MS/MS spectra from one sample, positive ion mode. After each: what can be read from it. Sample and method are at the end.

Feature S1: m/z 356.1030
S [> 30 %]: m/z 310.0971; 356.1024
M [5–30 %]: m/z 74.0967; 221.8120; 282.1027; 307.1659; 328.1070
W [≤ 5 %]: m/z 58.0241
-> Ion formula C21H14N3O3+; adduct and structure open. RT = 5.3 min

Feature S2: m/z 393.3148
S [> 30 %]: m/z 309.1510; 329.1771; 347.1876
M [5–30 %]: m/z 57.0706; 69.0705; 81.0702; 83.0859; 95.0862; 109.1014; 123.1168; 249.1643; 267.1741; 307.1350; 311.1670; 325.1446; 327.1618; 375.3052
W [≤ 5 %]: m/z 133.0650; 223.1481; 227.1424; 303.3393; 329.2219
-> Ion formula C28H41O+; adduct and structure open. A better scan would help confirm this. Some main peaks are unassigned, so the spectrum may be mixed. RT = 6.3 min

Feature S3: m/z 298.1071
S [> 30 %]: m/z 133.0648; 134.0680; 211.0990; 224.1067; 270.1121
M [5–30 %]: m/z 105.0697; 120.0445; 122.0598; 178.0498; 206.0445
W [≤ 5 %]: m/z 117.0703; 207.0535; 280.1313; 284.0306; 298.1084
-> Likely formula C17H15NO4 ([M+H]+, ion C17H16NO4+). (p = 0.72). RT = 4.8 min.
Annotated peaks: 105.0697: C8H9+ | 120.0445: C7H6NO+ | 122.0598: C7H8NO+ | 133.0648: C9H9O+ | 178.0498: C9H8NO3+ | 206.0445: C10H8NO4+ (loss of C7H8) | 211.0990: C14H13NO+• | 224.1067: C15H14NO+ (loss of C2H2O3) | 298.1084: precursor

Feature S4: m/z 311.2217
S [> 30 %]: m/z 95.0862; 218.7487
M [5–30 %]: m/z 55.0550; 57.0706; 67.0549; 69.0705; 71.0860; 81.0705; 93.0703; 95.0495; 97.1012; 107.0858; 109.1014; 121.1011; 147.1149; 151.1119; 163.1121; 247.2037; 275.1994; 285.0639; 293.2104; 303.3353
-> Ion formula C18H31O4+; adduct and structure open. (p = 1.00). RT = 5.6 min.
Annotated peaks: 55.0550: C4H7+ | 57.0706: C4H9+ | 67.0549: C5H7+ | 69.0705: C5H9+ | 71.0860: C5H11+ | 81.0705: C6H9+ | 93.0703: C7H9+ | 95.0495: C6H7O+ | 95.0862: C7H11+ | 97.1012: C7H13+ | 107.0858: C8H11+ | 109.1014: C8H13+ | 121.1011: C9H13+ | 151.1119: C10H15O+ | 163.1121: C11H15O+

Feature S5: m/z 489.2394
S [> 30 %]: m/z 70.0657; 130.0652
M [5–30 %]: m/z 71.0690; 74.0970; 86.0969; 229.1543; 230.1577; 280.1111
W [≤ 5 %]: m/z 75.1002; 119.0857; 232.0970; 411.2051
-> By mass alone: 130.0652 C9H8N+, 86.0969 C5H12N+, 74.0970 C4H12N+, 70.0657 C4H8N+. Possible markers: 130.0652 (indole methylene), 70.0657 (proline immonium). RT = 5.0 min

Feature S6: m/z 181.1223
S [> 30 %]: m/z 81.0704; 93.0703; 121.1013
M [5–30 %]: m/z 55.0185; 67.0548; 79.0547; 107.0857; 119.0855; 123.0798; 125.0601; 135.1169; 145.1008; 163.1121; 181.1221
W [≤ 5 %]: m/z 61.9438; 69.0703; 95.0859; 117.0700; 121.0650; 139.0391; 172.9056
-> Likely formula C11H16O2 ([M+H]+, ion C11H17O2+). (p = 0.87). RT = 4.8 min.
Annotated peaks: 55.0185: C3H3O+ | 67.0548: C5H7+ | 69.0703: C5H9+ | 79.0547: C6H7+ | 81.0704: C6H9+ | 93.0703: C7H9+ (loss of C4H8O2) | 95.0859: C7H11+ (loss of C4H6O2) | 107.0857: C8H11+ (loss of C3H6O2) | 119.0855: C9H11+ (loss of C2H6O2) | 121.1013: C9H13+ (loss of C2H4O2) | 123.0798: C8H11O+ (loss of C3H6O) | 125.0601: C7H9O2+ (loss of C4H8) | 135.1169: C10H15+ (loss of CH2O2) | 145.1008: C11H13+ (loss of 2 H2O) | 163.1121: C11H15O+ (loss of H2O) | 181.1221: precursor

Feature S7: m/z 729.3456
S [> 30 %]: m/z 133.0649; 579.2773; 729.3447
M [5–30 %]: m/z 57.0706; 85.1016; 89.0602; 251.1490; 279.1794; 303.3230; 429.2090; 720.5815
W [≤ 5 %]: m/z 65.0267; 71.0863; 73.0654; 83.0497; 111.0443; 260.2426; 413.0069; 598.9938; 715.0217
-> By mass alone: 133.0649 C9H9O+, 111.0443 C6H7O2+, 89.0602 C4H9O2+, 85.1016 C6H13+, 83.0497 C5H7O+, 73.0654 C4H9O+. Possible markers: 89.0602 (polyethylene glycol unit). RT = 6.3 min

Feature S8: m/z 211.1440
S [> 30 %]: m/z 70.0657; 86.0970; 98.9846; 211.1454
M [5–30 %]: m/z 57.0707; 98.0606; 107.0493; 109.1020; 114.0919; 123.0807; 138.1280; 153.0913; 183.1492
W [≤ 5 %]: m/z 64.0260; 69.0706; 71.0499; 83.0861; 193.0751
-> Ion formula C11H19N2O2+; adduct and structure open. Likely class: Carboxylic acids and derivatives. (p = 1.00). RT = 5.6 min.
Annotated peaks: 57.0707: C4H9+ | 69.0706: C5H9+ | 70.0657: C4H8N+ | 83.0861: C6H11+ | 86.0970: C5H12N+ | 98.0606: C5H8NO+ | 107.0493: C7H7O+ | 109.1020: C8H13+ | 114.0919: C6H12NO+ (loss of C5H7NO) | 123.0807: C8H11O+ (loss of C3H8N2O) | 138.1280: C9H16N+ (loss of C2H3NO2) | 153.0913: C9H13O2+ (loss of C2H6N2) | 183.1492: C10H19N2O+ (loss of CO) | 211.1454: precursor

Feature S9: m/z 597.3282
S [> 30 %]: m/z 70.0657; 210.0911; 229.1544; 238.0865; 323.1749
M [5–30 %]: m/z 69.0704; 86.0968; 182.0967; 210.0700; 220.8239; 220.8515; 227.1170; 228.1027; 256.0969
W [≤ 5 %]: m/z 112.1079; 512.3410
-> By mass alone: 86.0968 C5H12N+, 70.0657 C4H8N+, 69.0704 C5H9+. Possible markers: 70.0657 (proline immonium). RT = 4.7 min

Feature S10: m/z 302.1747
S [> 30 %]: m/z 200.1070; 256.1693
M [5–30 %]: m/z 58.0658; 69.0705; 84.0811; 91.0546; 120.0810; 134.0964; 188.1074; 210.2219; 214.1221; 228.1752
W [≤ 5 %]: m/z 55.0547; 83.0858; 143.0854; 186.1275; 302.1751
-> Likely formula C18H23NO3 ([M+H]+, ion C18H24NO3+). RT = 4.8 min

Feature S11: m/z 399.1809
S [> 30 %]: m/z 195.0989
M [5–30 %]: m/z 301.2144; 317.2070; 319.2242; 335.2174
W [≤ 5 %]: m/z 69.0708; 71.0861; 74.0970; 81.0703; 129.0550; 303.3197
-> Precursor loses SO3 to 319.2242. RT = 5.1 min

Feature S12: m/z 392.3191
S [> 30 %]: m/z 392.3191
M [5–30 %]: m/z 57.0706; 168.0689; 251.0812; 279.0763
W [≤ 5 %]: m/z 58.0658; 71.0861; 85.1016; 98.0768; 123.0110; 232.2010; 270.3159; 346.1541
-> Ion formula C21H46NO3S+; adduct and structure open. (p = 0.95). RT = 5.4 min.
Annotated peaks: 57.0706: C4H9+ | 58.0658: C3H8N+ | 71.0861: C5H11+ | 85.1016: C6H13+ | 123.0110: C3H7O3S+ | 168.0689: C5H14NO3S+ | 270.3159: C18H40N+ | 392.3191: precursor
Chance of each structure for C21H45NO3S [M+H]+: hexadecyl-dimethyl-(3-sulfopropyl)azanium, CCCCCCCCCCCCCCCC[N+](C)(C)CCCS(=O)(=O)[O-] (30%) | not listed (70%)

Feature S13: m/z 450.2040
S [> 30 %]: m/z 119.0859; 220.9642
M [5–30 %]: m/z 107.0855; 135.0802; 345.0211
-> By mass alone: 119.0859 C9H11+, 107.0855 C8H11+. RT = 5.8 min

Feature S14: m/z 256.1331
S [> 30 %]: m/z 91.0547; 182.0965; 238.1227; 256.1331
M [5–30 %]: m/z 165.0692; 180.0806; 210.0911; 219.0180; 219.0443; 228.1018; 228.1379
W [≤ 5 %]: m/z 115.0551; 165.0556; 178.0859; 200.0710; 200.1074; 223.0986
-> Likely formula C16H17NO2 ([M+H]+, ion C16H18NO2+). (p = 0.71). RT = 5.2 min.
Annotated peaks: 91.0547: C7H7+ | 115.0551: C9H7+ | 180.0806: C13H10N+ (loss of C3H8O2) | 182.0965: C13H12N+ (loss of C3H6O2) | 200.0710: C12H10NO2+ (loss of C4H8) | 200.1074: C13H14NO+ (loss of C3H4O) | 210.0911: C14H12NO+ (loss of C2H6O) | 228.1018: C14H14NO2+ (loss of C2H4) | 228.1379: C15H18NO+ (loss of CO) | 238.1227: C16H16NO+ (loss of H2O) | 256.1331: precursor

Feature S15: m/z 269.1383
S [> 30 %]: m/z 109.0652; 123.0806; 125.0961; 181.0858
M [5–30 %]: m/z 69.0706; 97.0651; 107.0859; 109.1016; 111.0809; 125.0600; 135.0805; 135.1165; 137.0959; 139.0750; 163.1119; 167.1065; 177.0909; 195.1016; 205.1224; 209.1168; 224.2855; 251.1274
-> Likely formula C14H20O5 ([M+H]+, ion C14H21O5+). (p = 0.87). RT = 5.6 min.
Annotated peaks: 69.0706: C5H9+ | 97.0651: C6H9O+ | 107.0859: C8H11+ | 109.0652: C7H9O+ | 109.1016: C8H13+ | 111.0809: C7H11O+ | 123.0806: C8H11O+ | 125.0600: C7H9O2+ | 125.0961: C8H13O+ | 135.0805: C9H11O+ | 135.1165: C10H15+ | 137.0959: C9H13O+ | 139.0750: C8H11O2+ | 163.1119: C11H15O+ | 167.1065: C10H15O2+ | 177.0909: C11H13O2+ (loss of C3H8O3) | 181.0858: C10H13O3+ (loss of C4H8O2) | 195.1016: C11H15O3+ (loss of C3H6O2) | 205.1224: C13H17O2+ (loss of CH2O2 + H2O) | 209.1168: C12H17O3+ (loss of C2H4O2)

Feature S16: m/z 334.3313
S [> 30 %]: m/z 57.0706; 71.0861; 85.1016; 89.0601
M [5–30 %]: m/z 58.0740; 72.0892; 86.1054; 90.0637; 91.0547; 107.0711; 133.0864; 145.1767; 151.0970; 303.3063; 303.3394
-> [M+NH4]+ of C19H40O3; a weak lead is 2-(2-pentadecoxyethoxy)ethanol, CCCCCCCCCCCCCCCOCCOCCO or something close to it. (p = 0.59). RT = 6.0 min.
Annotated peaks: 57.0706: C4H9+ | 71.0861: C5H11+ | 85.1016: C6H13+ | 107.0711: C4H11O3+
Chance of each structure for C19H40O3 [M+NH4]+: 2-(2-pentadecoxyethoxy)ethanol, CCCCCCCCCCCCCCCOCCOCCO (59%) | not listed (41%)

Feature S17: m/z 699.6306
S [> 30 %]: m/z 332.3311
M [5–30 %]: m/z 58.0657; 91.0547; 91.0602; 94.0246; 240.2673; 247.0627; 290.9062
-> By mass alone: 91.0547 C7H7+, 58.0657 C3H8N+. Possible markers: 91.0547 (benzyl or tropylium). RT = 5.4 min

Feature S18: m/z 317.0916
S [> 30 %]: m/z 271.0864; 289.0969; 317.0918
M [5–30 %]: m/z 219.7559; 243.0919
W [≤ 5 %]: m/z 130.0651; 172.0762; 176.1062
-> Likely formula C19H12N2O3 ([M+H]+, ion C19H13N2O3+). RT = 5.1 min

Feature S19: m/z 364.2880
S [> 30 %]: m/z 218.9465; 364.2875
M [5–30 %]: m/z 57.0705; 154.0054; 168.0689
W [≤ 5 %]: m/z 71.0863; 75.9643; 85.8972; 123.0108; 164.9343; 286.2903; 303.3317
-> Best ion formula, uncertain: C19H42NO3S+. RT = 5.7 min

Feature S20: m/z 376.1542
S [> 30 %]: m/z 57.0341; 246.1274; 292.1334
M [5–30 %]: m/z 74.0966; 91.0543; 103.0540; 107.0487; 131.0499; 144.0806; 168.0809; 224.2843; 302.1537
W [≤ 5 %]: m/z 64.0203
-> By mass alone: 91.0543 C7H7+, 74.0966 C4H12N+. Possible markers: 91.0543 (benzyl or tropylium). RT = 5.6 min

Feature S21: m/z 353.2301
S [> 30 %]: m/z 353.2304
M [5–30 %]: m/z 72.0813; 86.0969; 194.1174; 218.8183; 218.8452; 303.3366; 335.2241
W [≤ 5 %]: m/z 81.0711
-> By mass alone: 86.0969 C5H12N+, 72.0813 C4H10N+. Possible markers: 86.0969 (leucine or isoleucine immonium). RT = 4.6 min

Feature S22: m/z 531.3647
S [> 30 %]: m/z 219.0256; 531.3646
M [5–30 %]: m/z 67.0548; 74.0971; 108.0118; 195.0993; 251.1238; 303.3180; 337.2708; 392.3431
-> By mass alone: 74.0971 C4H12N+, 67.0548 C5H7+. RT = 6.3 min

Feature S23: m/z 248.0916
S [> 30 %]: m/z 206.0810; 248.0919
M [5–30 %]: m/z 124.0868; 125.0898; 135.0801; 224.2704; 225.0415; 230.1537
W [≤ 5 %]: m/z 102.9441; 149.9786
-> Best ion formula, uncertain: C13H14NO4+. (p = 0.50). RT = 5.2 min.
Annotated peaks: 135.0801: C9H11O+ | 206.0810: C11H12NO3+ (loss of C2H2O) | 248.0919: precursor

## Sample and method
The study covers: Botrytis cinerea, Bacillus subtilis
MS platform: Q Exactive HF
Method: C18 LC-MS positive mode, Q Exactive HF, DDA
Study: Botrytis-Bacillus - Interaction
